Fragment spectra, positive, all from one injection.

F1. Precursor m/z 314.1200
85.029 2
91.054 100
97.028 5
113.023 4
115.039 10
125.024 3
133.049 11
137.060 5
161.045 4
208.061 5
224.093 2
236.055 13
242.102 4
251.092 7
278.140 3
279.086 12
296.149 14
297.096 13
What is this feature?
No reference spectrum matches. Candidate ion formulas, none certain: C12H21NNaO7+, score 0.11. Small ions: 115.039 C5H7O3+, 97.028 C5H5O2+, 91.054 C7H7+. Elutes at 467 s.

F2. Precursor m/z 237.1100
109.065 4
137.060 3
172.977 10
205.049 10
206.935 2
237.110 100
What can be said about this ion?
The ion is C11H18NaO4+. Another ion of the same compound would help confirm this. Elutes at 471 s.

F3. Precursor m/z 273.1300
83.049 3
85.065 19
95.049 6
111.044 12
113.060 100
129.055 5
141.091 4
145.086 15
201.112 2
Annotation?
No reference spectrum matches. Candidate ion formulas, none certain: C8H21N2O8+, score 0.12. Small ions: 85.065 C5H9O+. Elutes at 499 s.

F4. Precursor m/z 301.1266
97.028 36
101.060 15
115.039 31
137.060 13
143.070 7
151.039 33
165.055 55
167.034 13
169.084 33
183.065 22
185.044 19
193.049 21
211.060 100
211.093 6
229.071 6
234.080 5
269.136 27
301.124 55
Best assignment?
Tentative composition C12H22NaO7+. Another ion of the same compound would help confirm this. Estimated probability 0.84. Elutes at 459 s.
Assigned peaks: m/z 301.124 C12H22NaO7+ (precursor); m/z 183.065 C9H11O4+; m/z 169.084 C7H14NaO3+; m/z 165.055 C9H9O3+; m/z 151.039 C8H7O3+; m/z 143.070 C7H11O3+; m/z 137.060 C8H9O2+; m/z 115.039 C5H7O3+; m/z 101.060 C5H9O2+; m/z 97.028 C5H5O2+

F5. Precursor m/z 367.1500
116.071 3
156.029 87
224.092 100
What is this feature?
Ion C17H23N2O7+, likely [M+H]+ of C17H22N2O7; structure open. Estimated probability 0.75. Elutes at 455 s.
Assigned peaks: m/z 224.092 C11H14NO4+; m/z 156.029 C6H6NO4+

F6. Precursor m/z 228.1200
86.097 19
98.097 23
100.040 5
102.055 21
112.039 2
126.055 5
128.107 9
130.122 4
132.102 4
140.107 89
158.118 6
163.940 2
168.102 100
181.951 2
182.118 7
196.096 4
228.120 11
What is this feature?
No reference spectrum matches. No formula scored well. Small ions: 158.118 C8H16NO2+, 128.107 C7H14NO+, 102.055 C4H8NO2+, 98.097 C6H12N+, 86.097 C5H12N+. Elutes at 505 s.

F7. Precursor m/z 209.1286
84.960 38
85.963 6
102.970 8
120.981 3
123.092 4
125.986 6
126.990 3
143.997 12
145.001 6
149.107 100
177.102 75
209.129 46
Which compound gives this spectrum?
Tentative composition C11H17N2O2+. Estimated probability 0.82. Elutes at 477 s.
Assigned peaks: m/z 209.129 C11H17N2O2+ (precursor); m/z 177.102 C10H13N2O+ (CH4O lost); m/z 149.107 C9H13N2+ (C2H4O2 lost)

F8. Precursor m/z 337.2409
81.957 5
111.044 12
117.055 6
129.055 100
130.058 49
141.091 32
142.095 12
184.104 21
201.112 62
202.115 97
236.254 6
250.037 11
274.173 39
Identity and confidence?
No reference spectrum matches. No formula scored well. Small ions: 129.055 C6H9O3+, 117.055 C5H9O3+, 111.044 C6H7O2+. Elutes at 474 s.

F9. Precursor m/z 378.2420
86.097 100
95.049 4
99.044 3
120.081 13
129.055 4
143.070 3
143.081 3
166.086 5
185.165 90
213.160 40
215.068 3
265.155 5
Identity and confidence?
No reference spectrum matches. Candidate ion formulas, none certain: C17H36N3O4S+, score 0.79. If right, neutral C17H35N3O4S, [M+H]+. Assuming C17H36N3O4S+: main product ions: 213.160 C11H21N2O2+, 185.165 C10H21N2O+, 166.086 C9H12NO2+, 129.055 C6H9O3+, 120.081 C8H10N+, 86.097 C5H12N+. Elutes at 455 s.

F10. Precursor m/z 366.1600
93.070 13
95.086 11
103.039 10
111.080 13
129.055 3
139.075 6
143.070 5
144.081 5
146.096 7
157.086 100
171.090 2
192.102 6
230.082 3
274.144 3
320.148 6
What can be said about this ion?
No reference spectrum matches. No formula scored well. Small ions: 157.086 C8H13O3+, 146.096 C10H12N+, 111.080 C7H11O+, 103.039 C4H7O3+, 95.086 C7H11+, 93.070 C7H9+. Elutes at 505 s.

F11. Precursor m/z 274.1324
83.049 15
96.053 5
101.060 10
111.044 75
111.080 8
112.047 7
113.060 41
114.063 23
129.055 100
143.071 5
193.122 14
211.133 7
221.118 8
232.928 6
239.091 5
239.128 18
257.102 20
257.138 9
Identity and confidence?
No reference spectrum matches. No formula scored well. Small ions: 113.060 C6H9O2+, 83.049 C5H7O+. Elutes at 451 s.

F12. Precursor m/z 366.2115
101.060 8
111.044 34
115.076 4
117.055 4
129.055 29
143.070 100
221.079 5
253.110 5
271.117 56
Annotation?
Tentative composition C16H32NO8+. Estimated probability 0.61. Elutes at 495 s.
Assigned peaks: m/z 271.117 C13H19O6+ (C3H13NO2 lost); m/z 143.070 C7H11O3+; m/z 129.055 C6H9O3+; m/z 117.055 C5H9O3+; m/z 111.044 C6H7O2+; m/z 101.060 C5H9O2+

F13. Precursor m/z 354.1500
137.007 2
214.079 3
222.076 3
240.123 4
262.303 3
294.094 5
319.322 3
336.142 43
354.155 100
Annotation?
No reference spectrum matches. Candidate ion formulas, none certain: C12H24N3O9+, score 0.35. Elutes at 522 s.

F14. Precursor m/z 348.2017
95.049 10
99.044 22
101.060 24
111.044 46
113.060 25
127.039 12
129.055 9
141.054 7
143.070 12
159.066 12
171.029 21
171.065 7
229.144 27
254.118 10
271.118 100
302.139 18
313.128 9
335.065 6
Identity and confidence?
Ion C16H30NO7+, likely [M+NH4]+ of C16H26O7; structure open. Estimated probability 0.74. Elutes at 469 s.
Ranked candidates for C16H26O7 [M+NH4]+: 0.17 CC(C)OC1C(=O)OC2C(C3COC(C)(C)O3)OC(C)(C)OC12; 0.04 CCCC(=O)OC1C(C2COC(C)(C)O2)OC2OC(C)(C)OC21; 0.04 CC1(C)OCC(C2OC(C)(C)OC2C2OC(C)(C)OC2C=O)O1; 0.75 not listed
Assigned peaks: m/z 271.118 C13H19O6+ (C3H11NO lost); m/z 229.144 C12H21O4+; m/z 171.065 C8H11O4+; m/z 171.029 C7H7O5+; m/z 159.066 C7H11O4+; m/z 143.070 C7H11O3+; m/z 141.054 C7H9O3+; m/z 129.055 C6H9O3+; m/z 127.039 C6H7O3+; m/z 113.060 C6H9O2+; m/z 111.044 C6H7O2+; m/z 101.060 C5H9O2+; m/z 99.044 C5H7O2+; m/z 95.049 C6H7O+

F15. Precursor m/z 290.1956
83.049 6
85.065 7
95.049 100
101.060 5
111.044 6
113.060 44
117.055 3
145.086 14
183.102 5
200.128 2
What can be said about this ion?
Tentative composition C14H28NO5+. Estimated probability 0.81. Elutes at 497 s.
Assigned peaks: m/z 145.086 C7H13O3+; m/z 113.060 C6H9O2+; m/z 111.044 C6H7O2+; m/z 101.060 C5H9O2+; m/z 95.049 C6H7O+; m/z 85.065 C5H9O+; m/z 83.049 C5H7O+

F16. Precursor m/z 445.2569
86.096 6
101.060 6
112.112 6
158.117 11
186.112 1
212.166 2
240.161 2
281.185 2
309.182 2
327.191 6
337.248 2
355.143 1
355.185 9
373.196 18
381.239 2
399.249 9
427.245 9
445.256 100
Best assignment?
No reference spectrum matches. Candidate ion formulas, none certain: C21H37N2O8+, score 0.39. Mass differences fit H2O to 427.245, CH2O2 + H2O to 381.239. Small ions: 112.112 C7H14N+, 101.060 C5H9O2+, 86.096 C5H12N+. Elutes at 462 s.

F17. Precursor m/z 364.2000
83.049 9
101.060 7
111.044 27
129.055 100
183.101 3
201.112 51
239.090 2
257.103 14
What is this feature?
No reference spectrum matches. No formula scored well. Small ions: 111.044 C6H7O2+, 101.060 C5H9O2+, 83.049 C5H7O+. Elutes at 489 s.

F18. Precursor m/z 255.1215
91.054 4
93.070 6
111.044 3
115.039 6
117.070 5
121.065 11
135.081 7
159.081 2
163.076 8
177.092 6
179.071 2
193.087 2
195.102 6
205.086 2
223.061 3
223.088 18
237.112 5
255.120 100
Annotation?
Tentative composition C11H20NaO5+. Another ion of the same compound would help confirm this. Estimated probability 0.60. Elutes at 456 s.
Assigned peaks: m/z 255.120 C11H20NaO5+ (precursor); m/z 195.102 C11H15O3+ (H5NaO2 lost); m/z 177.092 C11H13O2+ (H7NaO3 lost); m/z 163.076 C10H11O2+ (CH9NaO3 lost); m/z 159.081 C11H11O+ (H9NaO4 lost); m/z 135.081 C9H11O+; m/z 121.065 C8H9O+; m/z 117.070 C9H9+; m/z 115.039 C5H7O3+; m/z 111.044 C6H7O2+; m/z 93.070 C7H9+; m/z 91.054 C7H7+

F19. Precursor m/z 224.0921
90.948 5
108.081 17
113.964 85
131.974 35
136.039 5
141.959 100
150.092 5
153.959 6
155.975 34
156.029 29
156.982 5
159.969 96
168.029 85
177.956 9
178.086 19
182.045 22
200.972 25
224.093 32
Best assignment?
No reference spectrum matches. No formula scored well. Mass differences fit C3H6 to 182.045, CH2O2 to 178.086, C4H8 to 168.029, C5H8 to 156.029. Small ions: 108.081 C7H10N+. Elutes at 526 s.

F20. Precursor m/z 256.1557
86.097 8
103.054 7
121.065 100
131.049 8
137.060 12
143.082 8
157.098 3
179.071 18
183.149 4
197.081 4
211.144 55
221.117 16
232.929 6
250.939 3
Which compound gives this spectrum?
Tentative composition C13H22NO4+. Another ion of the same compound would help confirm this. Estimated probability 0.51. Elutes at 521 s.
Assigned peaks: m/z 221.117 C13H17O3+ (H2O + NH3 lost); m/z 179.071 C10H11O3+ (C3H11NO lost); m/z 137.060 C8H9O2+; m/z 131.049 C9H7O+; m/z 121.065 C8H9O+; m/z 103.054 C8H7+; m/z 86.097 C5H12N+

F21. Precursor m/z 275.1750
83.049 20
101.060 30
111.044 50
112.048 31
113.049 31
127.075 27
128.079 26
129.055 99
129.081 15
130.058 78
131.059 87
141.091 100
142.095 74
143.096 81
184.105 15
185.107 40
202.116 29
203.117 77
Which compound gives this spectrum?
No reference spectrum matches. No formula scored well. Small ions: 127.075 C7H11O2+, 111.044 C6H7O2+, 101.060 C5H9O2+, 83.049 C5H7O+. Elutes at 485 s.

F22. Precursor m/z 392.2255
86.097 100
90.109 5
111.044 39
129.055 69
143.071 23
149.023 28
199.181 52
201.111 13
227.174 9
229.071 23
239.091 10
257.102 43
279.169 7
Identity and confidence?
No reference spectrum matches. No formula scored well. Small ions: 143.071 C7H11O3+, 86.097 C5H12N+. Elutes at 488 s.

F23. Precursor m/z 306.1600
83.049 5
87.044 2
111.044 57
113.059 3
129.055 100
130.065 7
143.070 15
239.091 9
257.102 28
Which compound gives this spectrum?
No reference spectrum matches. No formula scored well. Small ions: 143.070 C7H11O3+, 130.065 C9H8N+. Elutes at 478 s.

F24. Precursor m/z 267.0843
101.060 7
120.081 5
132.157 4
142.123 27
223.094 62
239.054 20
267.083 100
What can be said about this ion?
Tentative composition C11H16NaO6+. Estimated probability 0.67. Elutes at 462 s.
Ranked candidates for C11H16O6 [M+Na]+: 0.11 triethyl ethene-1,1,2-tricarboxylate, CCOC(=O)C=C(C(=O)OCC)C(=O)OCC; 0.89 not listed
Assigned peaks: m/z 267.083 C11H16NaO6+ (precursor); m/z 239.054 C9H12NaO6+ (C2H4 lost); m/z 223.094 C10H16NaO4+ (CO2 lost); m/z 101.060 C5H9O2+

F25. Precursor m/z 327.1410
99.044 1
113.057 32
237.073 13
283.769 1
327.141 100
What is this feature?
Tentative composition C14H24NaO7+. Estimated probability 0.79. Elutes at 463 s.
Assigned peaks: m/z 327.141 C14H24NaO7+ (precursor); m/z 237.073 C10H14NaO5+ (C4H10O2 lost); m/z 113.057 C4H10NaO2+; m/z 99.044 C5H7O2+

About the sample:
Species: Serratia plymuthica
MS platform: Q-Exactive
Preparation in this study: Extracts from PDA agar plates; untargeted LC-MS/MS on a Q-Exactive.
Medium: PDA agar
Treatment: monoculture
Data set: Fusarium - Serratia Interaction
